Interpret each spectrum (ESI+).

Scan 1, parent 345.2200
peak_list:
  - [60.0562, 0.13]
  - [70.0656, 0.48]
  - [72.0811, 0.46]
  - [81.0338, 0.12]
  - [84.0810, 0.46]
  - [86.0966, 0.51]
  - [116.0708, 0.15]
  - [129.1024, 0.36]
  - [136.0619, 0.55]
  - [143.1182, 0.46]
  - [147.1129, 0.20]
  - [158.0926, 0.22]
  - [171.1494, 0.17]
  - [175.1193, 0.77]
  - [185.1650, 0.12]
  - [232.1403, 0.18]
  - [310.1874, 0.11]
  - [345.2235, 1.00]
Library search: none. No confident formula. Fragments with one fitting formula: 171.1494 C9H19N2O+, 147.1129 C6H15N2O2+, 143.1182 C7H15N2O+, 136.0619 C5H6N5+, 129.1024 C6H13N2O+, 116.0708 C5H10NO2+, 86.0966 C5H12N+, 84.0810 C5H10N+, 81.0338 C5H5O+, 72.0811 C4H10N+, 70.0656 C4H8N+. Often a marker: 136.0619 (protonated adenine), 86.0966 (leucine or isoleucine immonium), 84.0810 (lysine or pipecolate immonium); isomers are possible. Observed at 24 s.

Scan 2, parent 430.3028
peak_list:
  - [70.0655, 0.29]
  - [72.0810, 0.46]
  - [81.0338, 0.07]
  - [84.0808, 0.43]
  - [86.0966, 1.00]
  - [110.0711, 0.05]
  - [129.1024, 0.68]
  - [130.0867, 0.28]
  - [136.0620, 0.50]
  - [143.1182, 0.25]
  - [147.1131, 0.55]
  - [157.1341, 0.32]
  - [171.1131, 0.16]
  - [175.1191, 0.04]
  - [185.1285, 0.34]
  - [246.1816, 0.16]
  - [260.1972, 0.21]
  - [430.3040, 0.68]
[M+H]+ of C20H39N5O5; a weak lead is CCC(C)C(N)C(=O)NC(C(=O)NC(C)C(=O)NC(CCCCN)C(=O)O)C(C)C or something close to it. Observed at 29 s.
Fragment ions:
70.0655 = C4H8N+
72.0810 = C4H10N+
81.0338 = C5H5O+
84.0808 = C5H10N+
86.0966 = C5H12N+
110.0711 = C5H8N3+
129.1024 = C6H13N2O+
130.0867 = C6H12NO2+
136.0620 = C5H6N5+
143.1182 = C7H15N2O+
147.1131 = C6H15N2O2+
157.1341 = C8H17N2O+
171.1131 = C8H15N2O2+
175.1191 = C6H15N4O2+
185.1285 = C9H17N2O2+
246.1816 = C11H24N3O3+
260.1972 = C12H26N3O3+
430.3040 = C20H40N5O5+ (precursor)

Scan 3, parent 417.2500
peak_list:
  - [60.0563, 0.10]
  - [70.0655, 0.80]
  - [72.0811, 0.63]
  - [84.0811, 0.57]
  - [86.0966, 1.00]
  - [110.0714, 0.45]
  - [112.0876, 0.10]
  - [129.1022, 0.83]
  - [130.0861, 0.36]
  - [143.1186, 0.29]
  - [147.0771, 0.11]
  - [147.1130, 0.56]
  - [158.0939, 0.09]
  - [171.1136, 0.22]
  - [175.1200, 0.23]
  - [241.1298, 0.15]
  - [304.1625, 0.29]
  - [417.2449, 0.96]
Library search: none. Ranked ion formulas (unconfirmed): C22H33N4O4+ 0.13. Fragments with one fitting formula: 147.1130 C6H15N2O2+, 147.0771 C5H11N2O3+, 143.1186 C7H15N2O+, 129.1022 C6H13N2O+, 110.0714 C5H8N3+, 86.0966 C5H12N+, 84.0811 C5H10N+, 72.0811 C4H10N+, 70.0655 C4H8N+. Often a marker: 110.0714 (histidine immonium), 86.0966 (leucine or isoleucine immonium), 84.0811 (lysine or pipecolate immonium); isomers are possible. Observed at 29 s.

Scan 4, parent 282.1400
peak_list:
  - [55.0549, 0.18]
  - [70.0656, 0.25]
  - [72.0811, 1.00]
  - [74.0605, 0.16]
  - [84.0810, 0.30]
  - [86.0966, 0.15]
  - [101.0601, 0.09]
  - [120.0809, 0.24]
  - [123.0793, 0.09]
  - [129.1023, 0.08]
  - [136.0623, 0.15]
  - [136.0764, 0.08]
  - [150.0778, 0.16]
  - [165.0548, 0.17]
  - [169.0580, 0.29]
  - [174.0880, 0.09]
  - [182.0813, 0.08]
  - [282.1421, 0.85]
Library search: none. No confident formula. Fragments with one fitting formula: 150.0778 C6H8N5+, 129.1023 C6H13N2O+, 74.0605 C3H8NO+, 72.0811 C4H10N+, 70.0656 C4H8N+, 55.0549 C4H7+. Often a marker: 70.0656 (proline immonium); isomers are possible. Observed at 31 s.

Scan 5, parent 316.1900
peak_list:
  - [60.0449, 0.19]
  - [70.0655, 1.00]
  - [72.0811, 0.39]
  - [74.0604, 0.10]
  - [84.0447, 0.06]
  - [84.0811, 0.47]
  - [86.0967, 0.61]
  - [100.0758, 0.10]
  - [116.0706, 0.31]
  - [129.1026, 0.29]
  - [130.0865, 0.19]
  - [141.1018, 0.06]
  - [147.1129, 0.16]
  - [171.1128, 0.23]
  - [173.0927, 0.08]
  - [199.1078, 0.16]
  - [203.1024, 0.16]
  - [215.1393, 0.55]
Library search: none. No confident formula. Fragments with one fitting formula: 130.0865 C6H12NO2+, 129.1026 C6H13N2O+, 116.0706 C5H10NO2+, 100.0758 C5H10NO+, 86.0967 C5H12N+, 84.0811 C5H10N+, 84.0447 C4H6NO+, 74.0604 C3H8NO+, 72.0811 C4H10N+, 70.0655 C4H8N+, 60.0449 C2H6NO+. Often a marker: 86.0967 (leucine or isoleucine immonium), 84.0811 (lysine or pipecolate immonium), 70.0655 (proline immonium); isomers are possible. Observed at 32 s.

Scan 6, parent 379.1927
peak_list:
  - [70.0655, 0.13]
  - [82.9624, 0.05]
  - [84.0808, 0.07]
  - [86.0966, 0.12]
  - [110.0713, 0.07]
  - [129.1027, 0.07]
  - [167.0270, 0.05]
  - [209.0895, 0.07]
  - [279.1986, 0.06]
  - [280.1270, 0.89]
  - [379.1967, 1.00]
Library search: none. No confident formula. Fragments with one fitting formula: 129.1027 C6H13N2O+, 110.0713 C5H8N3+, 86.0966 C5H12N+, 84.0808 C5H10N+, 70.0655 C4H8N+. Observed at 34 s.

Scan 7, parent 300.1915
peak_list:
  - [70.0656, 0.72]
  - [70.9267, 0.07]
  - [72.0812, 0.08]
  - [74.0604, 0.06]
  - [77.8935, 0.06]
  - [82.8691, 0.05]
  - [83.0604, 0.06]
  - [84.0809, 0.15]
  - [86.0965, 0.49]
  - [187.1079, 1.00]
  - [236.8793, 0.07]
C14H26N3O4+; most likely C14H25N3O4 as [M+H]+. No structure assigned. Observed at 43 s.
Fragment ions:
70.0656 = C4H8N+
72.0812 = C4H10N+
74.0604 = C3H8NO+
83.0604 = C4H7N2+
84.0809 = C5H10N+
86.0965 = C5H12N+
187.1079 = C8H15N2O3+
Possible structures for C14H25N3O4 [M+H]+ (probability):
16% Ile-Pro-Ala, CCC(C)C(N)C(=O)N1CCCC1C(=O)NC(C)C(=O)O
11% Leu-Pro-Ala, CC(C)CC(N)C(=O)N1CCCC1C(=O)NC(C)C(=O)O
73% none of these

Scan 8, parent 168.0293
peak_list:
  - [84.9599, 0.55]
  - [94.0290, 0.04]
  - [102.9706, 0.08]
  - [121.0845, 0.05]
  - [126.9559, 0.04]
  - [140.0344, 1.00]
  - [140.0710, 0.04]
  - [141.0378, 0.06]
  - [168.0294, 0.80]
[M+H]+ of C7H5NO4; a weak lead is 2,6-Pyridinedicarboxylic acid, O=C(O)c1cccc(C(=O)O)n1 or something close to it. Observed at 46 s.
Fragment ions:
94.0290 = C5H4NO+
140.0344 = C6H6NO3+
168.0294 = C7H6NO4+ (precursor)
Possible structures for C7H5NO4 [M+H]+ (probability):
49% 2,6-Pyridinedicarboxylic acid, O=C(O)c1cccc(C(=O)O)n1
6% Lutidinic acid, O=C(O)c1ccnc(C(=O)O)c1
3% 6-formyl-4-oxo-1H-pyridine-2-carboxylic acid, O=Cc1cc(=O)cc(C(=O)O)[nH]1
3% 6-formyl-5-hydroxypyridine-2-carboxylic acid, O=Cc1nc(C(=O)O)ccc1O
39% none of these

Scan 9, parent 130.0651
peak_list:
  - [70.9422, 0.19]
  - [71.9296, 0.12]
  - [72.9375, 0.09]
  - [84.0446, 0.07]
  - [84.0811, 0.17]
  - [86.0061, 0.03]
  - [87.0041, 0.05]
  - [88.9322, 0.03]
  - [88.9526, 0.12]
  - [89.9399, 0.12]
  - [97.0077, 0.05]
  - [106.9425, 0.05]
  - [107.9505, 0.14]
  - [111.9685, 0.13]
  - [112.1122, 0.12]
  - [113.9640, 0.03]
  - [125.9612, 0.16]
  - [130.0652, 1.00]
Tentative composition C9H8N+. Possibly formed in the source. Some main peaks are unassigned, so the spectrum may be mixed. Observed at 56 s.

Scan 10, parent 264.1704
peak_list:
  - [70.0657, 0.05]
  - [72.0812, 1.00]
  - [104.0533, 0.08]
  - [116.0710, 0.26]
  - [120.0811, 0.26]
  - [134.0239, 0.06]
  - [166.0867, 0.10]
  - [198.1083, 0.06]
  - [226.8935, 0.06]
Tentative composition C14H22N3O2+. Observed at 115 s.
Fragment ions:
70.0657 = C4H8N+
72.0812 = C4H10N+
116.0710 = C5H10NO2+
120.0811 = C8H10N+
134.0239 = C7H4NO2+
166.0867 = C9H12NO2+

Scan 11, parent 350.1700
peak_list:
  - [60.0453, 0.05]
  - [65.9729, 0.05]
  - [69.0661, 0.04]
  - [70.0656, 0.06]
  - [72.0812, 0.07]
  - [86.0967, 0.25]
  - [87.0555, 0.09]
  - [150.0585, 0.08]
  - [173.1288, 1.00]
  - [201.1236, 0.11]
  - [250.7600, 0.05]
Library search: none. Ranked ion formulas (unconfirmed): C17H24N3O5+ 0.17. Fragments with one fitting formula: 173.1288 C8H17N2O2+, 87.0555 C3H7N2O+, 86.0967 C5H12N+, 72.0812 C4H10N+, 70.0656 C4H8N+. Often a marker: 86.0967 (leucine or isoleucine immonium); isomers are possible. Observed at 120 s.

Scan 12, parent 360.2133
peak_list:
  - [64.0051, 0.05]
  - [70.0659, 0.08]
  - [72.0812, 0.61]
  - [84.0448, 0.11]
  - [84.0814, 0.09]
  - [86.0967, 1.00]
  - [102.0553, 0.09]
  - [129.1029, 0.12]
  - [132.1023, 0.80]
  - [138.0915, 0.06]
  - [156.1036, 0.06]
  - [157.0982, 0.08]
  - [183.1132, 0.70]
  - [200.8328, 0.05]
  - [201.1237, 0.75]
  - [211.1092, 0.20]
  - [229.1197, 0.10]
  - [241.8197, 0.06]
[M+H]+ of C16H29N3O6; a weak lead is Glu-Val-Leu, CC(C)CC(NC(=O)C(NC(=O)C(N)CCC(=O)O)C(C)C)C(=O)O or something close to it. Observed at 126 s.
Fragment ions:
70.0659 = C4H8N+
72.0812 = C4H10N+
84.0448 = C4H6NO+
84.0814 = C5H10N+
86.0967 = C5H12N+
102.0553 = C4H8NO2+
129.1029 = C6H13N2O+
132.1023 = C6H14NO2+
138.0915 = C8H12NO+
157.0982 = C7H13N2O2+
183.1132 = C9H15N2O2+
201.1237 = C9H17N2O3+
Possible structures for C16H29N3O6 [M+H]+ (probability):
36% Glu-Val-Leu, CC(C)CC(NC(=O)C(NC(=O)C(N)CCC(=O)O)C(C)C)C(=O)O
5% Glu-Val-Ile, CCC(C)C(NC(=O)C(NC(=O)C(N)CCC(=O)O)C(C)C)C(=O)O
59% none of these

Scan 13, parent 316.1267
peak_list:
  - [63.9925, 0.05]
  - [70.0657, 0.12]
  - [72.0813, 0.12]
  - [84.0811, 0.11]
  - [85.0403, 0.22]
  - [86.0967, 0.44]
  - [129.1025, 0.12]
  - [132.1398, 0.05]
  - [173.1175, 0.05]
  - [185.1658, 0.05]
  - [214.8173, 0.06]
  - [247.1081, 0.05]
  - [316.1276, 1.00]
Tentative composition C14H19N3NaO4+. This spectrum alone may not be enough to confirm it. Observed at 136 s.
Fragment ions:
70.0657 = C4H8N+
72.0813 = C4H10N+
84.0811 = C5H10N+
85.0403 = C3H5N2O+
86.0967 = C5H12N+
129.1025 = C6H13N2O+
173.1175 = C9H17O3+
247.1081 = C13H15N2O3+
316.1276 = C14H19N3NaO4+ (precursor)
Possible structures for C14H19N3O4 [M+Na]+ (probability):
56% Phe-Gln, NC(=O)CCC(NC(=O)C(N)Cc1ccccc1)C(=O)O
44% none of these

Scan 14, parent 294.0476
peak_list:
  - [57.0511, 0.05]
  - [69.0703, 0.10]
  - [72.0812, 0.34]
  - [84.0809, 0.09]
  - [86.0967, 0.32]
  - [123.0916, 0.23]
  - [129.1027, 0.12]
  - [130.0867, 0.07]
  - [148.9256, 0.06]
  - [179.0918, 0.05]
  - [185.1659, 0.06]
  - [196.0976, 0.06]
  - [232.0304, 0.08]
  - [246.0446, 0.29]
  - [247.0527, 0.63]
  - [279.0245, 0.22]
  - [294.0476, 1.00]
Tentative composition C11H12N5OS2+. This scan alone may not settle the call. Observed at 139 s.

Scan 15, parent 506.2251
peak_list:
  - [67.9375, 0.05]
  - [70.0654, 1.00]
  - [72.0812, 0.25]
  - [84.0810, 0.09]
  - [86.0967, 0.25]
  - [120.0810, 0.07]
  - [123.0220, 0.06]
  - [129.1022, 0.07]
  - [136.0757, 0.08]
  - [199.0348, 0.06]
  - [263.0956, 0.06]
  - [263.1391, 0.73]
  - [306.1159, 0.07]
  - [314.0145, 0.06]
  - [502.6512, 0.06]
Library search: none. No confident formula. Fragments with one fitting formula: 136.0757 C8H10NO+, 120.0810 C8H10N+, 86.0967 C5H12N+, 84.0810 C5H10N+, 72.0812 C4H10N+, 70.0654 C4H8N+. Often a marker: 86.0967 (leucine or isoleucine immonium), 70.0654 (proline immonium); isomers are possible. Observed at 151 s.

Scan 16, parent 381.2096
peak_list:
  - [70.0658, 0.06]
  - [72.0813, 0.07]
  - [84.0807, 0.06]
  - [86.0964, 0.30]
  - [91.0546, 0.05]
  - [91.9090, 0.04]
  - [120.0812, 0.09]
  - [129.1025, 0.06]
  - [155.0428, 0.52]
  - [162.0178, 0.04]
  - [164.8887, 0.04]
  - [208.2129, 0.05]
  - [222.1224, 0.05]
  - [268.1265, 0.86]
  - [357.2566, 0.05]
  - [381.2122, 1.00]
C16H30N4NaO5+; most likely C16H30N4O5 as [M+Na]+. No structure assigned. Observed at 157 s.
Fragment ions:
70.0658 = C4H8N+
72.0813 = C4H10N+
84.0807 = C5H10N+
86.0964 = C5H12N+
91.0546 = C7H7+
120.0812 = C8H10N+
129.1025 = C6H13N2O+
155.0428 = C4H8N2NaO3+
222.1224 = C9H17N3NaO2+
268.1265 = C10H19N3NaO4+
381.2122 = C16H30N4NaO5+ (precursor)

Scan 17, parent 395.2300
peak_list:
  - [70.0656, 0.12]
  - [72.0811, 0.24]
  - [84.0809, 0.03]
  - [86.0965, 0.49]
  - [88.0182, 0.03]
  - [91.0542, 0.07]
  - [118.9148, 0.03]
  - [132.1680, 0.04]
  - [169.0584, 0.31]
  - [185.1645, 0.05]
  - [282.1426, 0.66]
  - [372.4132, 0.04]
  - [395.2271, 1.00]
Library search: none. No confident formula. Fragments with one fitting formula: 91.0542 C7H7+, 86.0965 C5H12N+, 72.0811 C4H10N+, 70.0656 C4H8N+. Often a marker: 86.0965 (leucine or isoleucine immonium), 70.0656 (proline immonium); isomers are possible. Observed at 161 s.

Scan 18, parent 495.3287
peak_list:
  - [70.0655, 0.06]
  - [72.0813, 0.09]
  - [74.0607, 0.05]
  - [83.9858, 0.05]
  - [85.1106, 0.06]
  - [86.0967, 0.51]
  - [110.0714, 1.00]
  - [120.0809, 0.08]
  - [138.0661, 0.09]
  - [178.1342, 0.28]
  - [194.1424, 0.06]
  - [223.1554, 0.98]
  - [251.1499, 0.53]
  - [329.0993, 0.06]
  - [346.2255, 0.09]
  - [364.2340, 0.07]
C24H43N6O5+; most likely C24H42N6O5 as [M+H]+. No structure assigned. Observed at 170 s.
Fragment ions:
70.0655 = C4H8N+
72.0813 = C4H10N+
74.0607 = C3H8NO+
86.0967 = C5H12N+
110.0714 = C5H8N3+
120.0809 = C8H10N+
138.0661 = C6H8N3O+
178.1342 = C10H16N3+
223.1554 = C11H19N4O+
251.1499 = C12H19N4O2+
364.2340 = C18H30N5O3+

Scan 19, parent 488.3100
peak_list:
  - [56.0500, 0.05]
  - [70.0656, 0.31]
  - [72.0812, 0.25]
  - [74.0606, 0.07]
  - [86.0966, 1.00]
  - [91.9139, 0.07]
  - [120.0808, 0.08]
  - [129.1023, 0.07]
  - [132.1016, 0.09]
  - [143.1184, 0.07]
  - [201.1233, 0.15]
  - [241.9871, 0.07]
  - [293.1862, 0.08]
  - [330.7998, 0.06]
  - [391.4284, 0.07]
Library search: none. No confident formula. Fragments with one fitting formula: 143.1184 C7H15N2O+, 129.1023 C6H13N2O+, 120.0808 C8H10N+, 86.0966 C5H12N+, 74.0606 C3H8NO+, 72.0812 C4H10N+, 70.0656 C4H8N+. Often a marker: 86.0966 (leucine or isoleucine immonium), 70.0656 (proline immonium); isomers are possible. Observed at 172 s.

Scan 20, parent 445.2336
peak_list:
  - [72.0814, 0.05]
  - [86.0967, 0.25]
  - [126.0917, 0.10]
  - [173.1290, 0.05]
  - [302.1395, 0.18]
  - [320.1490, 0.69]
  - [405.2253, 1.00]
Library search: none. No confident formula. Fragments with one fitting formula: 126.0917 C7H12NO+, 86.0967 C5H12N+, 72.0814 C4H10N+. Often a marker: 86.0967 (leucine or isoleucine immonium); isomers are possible. Observed at 180 s.

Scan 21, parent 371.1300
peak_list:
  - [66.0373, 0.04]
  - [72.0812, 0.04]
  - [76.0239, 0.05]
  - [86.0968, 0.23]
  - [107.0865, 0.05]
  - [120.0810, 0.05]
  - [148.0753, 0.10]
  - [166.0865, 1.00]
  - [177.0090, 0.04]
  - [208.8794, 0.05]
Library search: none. Ranked ion formulas (unconfirmed): C15H24N4O3PS+ 0.12. Fragments with one fitting formula: 86.0968 C5H12N+. Often a marker: 86.0968 (leucine or isoleucine immonium); isomers are possible. Observed at 184 s.

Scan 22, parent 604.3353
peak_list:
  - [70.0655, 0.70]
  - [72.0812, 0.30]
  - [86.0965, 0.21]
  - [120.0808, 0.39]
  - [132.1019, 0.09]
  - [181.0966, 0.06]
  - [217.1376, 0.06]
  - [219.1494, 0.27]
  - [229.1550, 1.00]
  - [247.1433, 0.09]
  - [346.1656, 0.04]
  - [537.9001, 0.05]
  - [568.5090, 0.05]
C30H46N5O8+; most likely C30H45N5O8 as [M+H]+. No structure assigned. Observed at 194 s.
Fragment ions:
70.0655 = C4H8N+
72.0812 = C4H10N+
86.0965 = C5H12N+
120.0808 = C8H10N+
132.1019 = C6H14NO2+
181.0966 = C9H13N2O2+
219.1494 = C13H19N2O+
229.1550 = C11H21N2O3+
346.1656 = C19H24NO5+

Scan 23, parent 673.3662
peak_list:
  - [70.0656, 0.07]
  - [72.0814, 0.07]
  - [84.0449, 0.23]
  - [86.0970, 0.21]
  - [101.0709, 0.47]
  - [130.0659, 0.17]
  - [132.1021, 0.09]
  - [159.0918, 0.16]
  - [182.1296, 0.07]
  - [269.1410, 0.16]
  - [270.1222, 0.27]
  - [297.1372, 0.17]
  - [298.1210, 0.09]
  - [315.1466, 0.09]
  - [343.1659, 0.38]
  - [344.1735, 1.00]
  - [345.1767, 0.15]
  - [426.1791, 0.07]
C32H49N8O8+; most likely C32H48N8O8 as [M+H]+. No structure assigned. Likely class: Polypeptides. This scan alone may not settle the call. Observed at 202 s.
Fragment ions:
70.0656 = C4H8N+
72.0814 = C4H10N+
84.0449 = C4H6NO+
86.0970 = C5H12N+
101.0709 = C4H9N2O+
130.0659 = C9H8N+
132.1021 = C6H14NO2+
159.0918 = C10H11N2+
182.1296 = C9H16N3O+
297.1372 = C18H19NO3+•

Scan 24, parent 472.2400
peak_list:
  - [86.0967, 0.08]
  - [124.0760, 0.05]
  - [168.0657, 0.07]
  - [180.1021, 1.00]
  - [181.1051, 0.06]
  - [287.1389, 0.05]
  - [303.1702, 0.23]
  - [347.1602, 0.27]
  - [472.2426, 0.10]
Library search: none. No confident formula. Fragments with one fitting formula: 168.0657 C8H10NO3+, 86.0967 C5H12N+. Observed at 224 s.

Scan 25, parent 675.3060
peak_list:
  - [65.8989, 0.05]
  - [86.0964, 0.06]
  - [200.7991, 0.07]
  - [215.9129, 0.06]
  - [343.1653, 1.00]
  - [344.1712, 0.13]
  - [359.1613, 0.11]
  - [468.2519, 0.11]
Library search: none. Ranked ion formulas (unconfirmed): C41H43N2O7+ 0.20. Fragments with one fitting formula: 86.0964 C5H12N+. Observed at 225 s.

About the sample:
Source: Rattus norvegicus
Mass spectrometer: Q Exactive
Preparation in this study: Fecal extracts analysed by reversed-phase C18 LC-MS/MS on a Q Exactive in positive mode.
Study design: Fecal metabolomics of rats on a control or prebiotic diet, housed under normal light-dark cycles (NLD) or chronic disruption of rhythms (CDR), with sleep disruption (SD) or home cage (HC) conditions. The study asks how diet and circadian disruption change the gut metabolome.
This injection: setting: chronic disruption of rhythms; treatment: control diet; material: feces
Study: ONR Primary - Rat - fecal
Tags: ONR, Stool, metabolomics, sleep, GNPS
